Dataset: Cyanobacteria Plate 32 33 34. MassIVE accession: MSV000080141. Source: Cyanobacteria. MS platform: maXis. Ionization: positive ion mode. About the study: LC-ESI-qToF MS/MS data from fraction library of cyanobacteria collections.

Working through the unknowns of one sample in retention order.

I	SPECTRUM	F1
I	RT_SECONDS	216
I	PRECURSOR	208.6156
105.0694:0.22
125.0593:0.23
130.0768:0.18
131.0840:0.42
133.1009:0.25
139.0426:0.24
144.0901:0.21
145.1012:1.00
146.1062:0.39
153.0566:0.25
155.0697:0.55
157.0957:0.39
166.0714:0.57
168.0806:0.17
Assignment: No confident formula. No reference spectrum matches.

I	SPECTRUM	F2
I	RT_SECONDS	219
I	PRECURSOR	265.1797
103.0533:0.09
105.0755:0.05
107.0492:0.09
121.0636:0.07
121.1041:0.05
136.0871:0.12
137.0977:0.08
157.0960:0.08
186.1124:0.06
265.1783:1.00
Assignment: Best ion formula, uncertain: C16H25O3+.

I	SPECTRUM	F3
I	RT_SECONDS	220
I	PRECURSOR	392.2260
105.0719:0.06
107.0511:0.08
137.0415:0.13 <C8H9S+>
138.0387:0.07
152.0541:0.07
161.0943:0.22
166.0683:0.22 <C9H12NS+>
180.0849:0.06 <C10H14NS+>
194.0991:0.08 <C11H16NS+>
227.1421:0.09 <C16H19O+>
342.1888:0.17 <C21H28NOS+ (CH6O2 lost)>
360.1983:0.08 <C21H30NO2S+ (CH4O lost)>
374.2164:0.28 <C22H32NO2S+ (H2O lost)>
392.2253:1.00 <precursor>
Assignment: Best ion formula, uncertain: C22H34NO3S+. Confidence 0.70.

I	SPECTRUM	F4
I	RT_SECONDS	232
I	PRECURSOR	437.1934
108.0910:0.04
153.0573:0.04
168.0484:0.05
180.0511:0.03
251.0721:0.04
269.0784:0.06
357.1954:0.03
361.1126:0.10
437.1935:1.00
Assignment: Best ion formula, uncertain: C24H30NaO6+. This scan alone may not settle the call.

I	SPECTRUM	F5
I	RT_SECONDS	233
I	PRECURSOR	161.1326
91.0545:0.10 <C7H7+ (C5H10 lost)>
95.0869:0.07
104.0594:0.07
105.0693:0.54 <C8H9+ (C4H8 lost)>
107.0869:0.07
115.0532:0.11
117.0690:0.15 <C9H9+ (C3H8 lost)>
118.0735:0.11
119.0841:0.65
120.0882:0.14
131.0844:0.14 <C10H11+ (C2H6 lost)>
133.1008:0.54 <C10H13+ (C2H4 lost)>
159.1136:0.09
161.1320:1.00 <precursor>
Assignment: Ion formula C12H17+; adduct and structure open. This scan alone may not settle the call. Confidence 0.97.
Ranked candidates for C12H18O [M+H-H2O]+: 1-ethenyl-2-methyl-5-prop-1-en-2-ylcyclohex-2-en-1-ol, C=CC1(O)CC(C(=C)C)CC=C1C (17%); something else (83%)

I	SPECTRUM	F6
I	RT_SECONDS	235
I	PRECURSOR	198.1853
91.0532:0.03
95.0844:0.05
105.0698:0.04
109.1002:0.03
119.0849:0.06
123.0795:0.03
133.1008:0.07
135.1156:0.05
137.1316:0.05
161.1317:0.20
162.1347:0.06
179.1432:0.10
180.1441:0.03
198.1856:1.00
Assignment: Best ion formula, uncertain: C12H24NO+.

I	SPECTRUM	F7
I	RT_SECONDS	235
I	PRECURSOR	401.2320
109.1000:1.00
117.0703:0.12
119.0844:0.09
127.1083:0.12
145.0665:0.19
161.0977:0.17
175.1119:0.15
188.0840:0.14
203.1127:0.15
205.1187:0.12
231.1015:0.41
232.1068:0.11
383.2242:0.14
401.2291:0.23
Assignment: Best ion formula, uncertain: C22H34NaO5+. This scan alone may not settle the call.

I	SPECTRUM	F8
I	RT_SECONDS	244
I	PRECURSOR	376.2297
99.0247:0.07
130.0766:0.04 <C10H10+•>
152.0518:0.11 <C8H10NS+>
273.1865:0.04
344.2037:0.16 <C21H30NOS+ (CH4O lost)>
358.2229:0.11
374.2066:0.11
376.2282:1.00 <precursor>
Assignment: Ion C22H34NO2S+, likely [M+H]+ of C22H33NO2S; structure open. This scan alone may not settle the call. Confidence 0.73.

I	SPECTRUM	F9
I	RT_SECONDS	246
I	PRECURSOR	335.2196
105.0699:0.17 <C8H9+>
109.0635:0.16
131.0847:0.13 <C10H11+>
135.0788:0.11 <C7H12NaO+>
149.0962:0.27 <C10H13O+>
156.0918:0.13
157.1011:0.14 <C12H13+>
171.1176:0.12 <C13H15+>
173.1344:0.15
197.1325:0.21 <C15H17+>
213.1615:0.14
255.1725:0.19
299.2007:0.13
335.2201:1.00 <precursor>
Assignment: Best ion formula, uncertain: C18H32NaO4+. Confidence 0.53.

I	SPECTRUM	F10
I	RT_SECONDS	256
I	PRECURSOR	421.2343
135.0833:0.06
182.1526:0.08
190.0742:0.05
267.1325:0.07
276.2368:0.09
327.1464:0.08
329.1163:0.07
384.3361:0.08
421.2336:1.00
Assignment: Ion formula C25H34NaO4+; adduct and structure open. Another ion of the same compound would help confirm this.

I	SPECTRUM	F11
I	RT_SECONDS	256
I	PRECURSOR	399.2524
109.1011:1.00 <C8H13+>
110.1052:0.15
119.0844:0.12 <C9H11+>
155.1069:0.16 <C9H15O2+>
158.1076:0.12
159.0798:0.17 <C11H11O+>
173.0945:0.25
186.1051:0.11 <C13H14O+•>
201.1269:0.16 <C14H17O+>
211.1117:0.12 <C15H15O+>
229.1219:0.36 <C15H17O2+>
230.1240:0.12
381.2397:0.41 <C25H33O3+ (H2O lost)>
399.2500:0.39 <precursor>
Assignment: Ion C25H35O4+, likely [M+H]+ of C25H34O4; structure open. Likely class: Prenol lipids. Confidence 0.84.
Ranked candidates for C25H34O4 [M+H]+: Apo-12a(2)-fucoxanthinal, CC(C=O)=CC=CC=C(C)C=CC=C(C)C(=O)CC12OC1(C)CC(O)CC2(C)C (23%); CC(C=O)=CC=CC=C(C)C=CC=C(C)C(O)=CC(=O)C1(C)CC(O)CC1(C)C (18%); something else (59%)

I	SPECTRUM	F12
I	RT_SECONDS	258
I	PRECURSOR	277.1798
105.0703:0.28 <C8H9+>
119.0857:0.17 <C9H11+>
131.0843:0.14 <C10H11+>
133.1015:0.16 <C10H13+>
137.0591:0.82 <C8H9O2+>
147.1159:0.29 <C11H15+>
159.1181:0.14
161.1335:0.14
175.1118:0.15 <C12H15O+>
183.1190:0.15
249.1849:0.13 <C16H25O2+ (CO lost)>
257.1907:0.13
275.2007:1.00
277.1779:0.18 <precursor>
Assignment: Ion formula C17H25O3+; adduct and structure open. Confidence 1.00.

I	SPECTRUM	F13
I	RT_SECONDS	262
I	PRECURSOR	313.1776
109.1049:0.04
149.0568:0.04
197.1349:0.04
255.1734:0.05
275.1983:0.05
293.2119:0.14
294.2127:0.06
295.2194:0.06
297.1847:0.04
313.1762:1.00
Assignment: Best ion formula, uncertain: C18H26NaO3+. This scan alone may not settle the call.

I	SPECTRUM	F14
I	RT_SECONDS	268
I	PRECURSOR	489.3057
97.0638:0.15 <C6H9O+>
115.0755:1.00 <C6H11O2+>
129.0900:0.53 <C7H13O2+>
130.0910:0.06
147.1006:0.48 <C7H15O3+>
148.1051:0.07
229.1435:0.28 <C12H21O4+>
230.1475:0.07
243.1580:0.06 <C13H23O4+>
261.1685:0.33 <C13H25O5+>
262.1732:0.17 <C20H22+•>
331.1541:0.05
357.2245:0.04 <C19H33O6+>
375.2357:0.14 <C19H35O7+>
Assignment: Ion C25H45O9+, likely [M+H]+ of C25H44O9; structure open. Confidence 0.73.

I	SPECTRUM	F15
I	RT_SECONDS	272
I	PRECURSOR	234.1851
104.0481:0.05
105.0338:0.30 <C7H5O+>
106.0369:0.03
122.0582:0.07
135.0804:0.01 <C9H11O+ (C6H13N lost)>
178.1223:0.06 <C11H16NO+ (C4H8 lost)>
234.1851:1.00 <precursor>
Assignment: [M+H]+ of C15H23NO; best candidate, uncertain: N,N-dibutylbenzamide, CCCCN(CCCC)C(=O)c1ccccc1. Confidence 0.51.
Ranked candidates for C15H23NO [M+H]+: N,N-dibutylbenzamide, CCCCN(CCCC)C(=O)c1ccccc1 (51%); something else (49%)
